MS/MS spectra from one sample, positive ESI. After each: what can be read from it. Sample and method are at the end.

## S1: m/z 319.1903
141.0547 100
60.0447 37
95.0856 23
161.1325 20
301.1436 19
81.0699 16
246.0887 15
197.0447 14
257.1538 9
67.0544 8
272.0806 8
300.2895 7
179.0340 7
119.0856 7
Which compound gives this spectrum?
C19H27O4+; most likely C19H26O4 as [M+H]+. No structure assigned. Confidence 0.78. Retention 6.2 min.
Fragment ions: 257.1538 C17H21O2+ loss of C2H6O2; 179.0340 C9H7O4+; 161.1325 C12H17+; 141.0547 C7H9O3+; 119.0856 C9H11+; 95.0856 C7H11+; 81.0699 C6H9+; 67.0544 C5H7+

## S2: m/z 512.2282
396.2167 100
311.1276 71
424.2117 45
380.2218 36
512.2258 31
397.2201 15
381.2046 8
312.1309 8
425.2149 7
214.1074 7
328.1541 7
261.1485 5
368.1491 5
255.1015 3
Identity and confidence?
Ion formula probably C28H34NO8+. Confidence 0.76. Retention 6.2 min.
Fragment ions: 512.2258 precursor; 424.2117 C25H30NO5+ loss of C3H4O3; 396.2167 C24H30NO4+; 380.2218 C24H30NO3+; 368.1491 C21H22NO5+; 328.1541 C19H22NO4+; 311.1276 C19H19O4+; 261.1485 C16H21O3+; 214.1074 C10H16NO4+

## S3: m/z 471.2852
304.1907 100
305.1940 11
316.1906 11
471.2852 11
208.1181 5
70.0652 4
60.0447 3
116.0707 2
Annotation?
Ranked ion formulas (unconfirmed): C27H39N2O5+ (81% of fragment height). Under C27H39N2O5+: main product ions: 316.1906 C19H26NO3+, 304.1907 C18H26NO3+, 208.1181 C8H18NO5+. Retention 6.5 min.

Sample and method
Species: Alternaria
MS platform: Q Exactive
Material: fungal culture extract
Method: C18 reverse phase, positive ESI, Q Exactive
Extract: ethyl acetate
Time: 3 weeks
Study: Chemical and Genetic Fungal Diversity
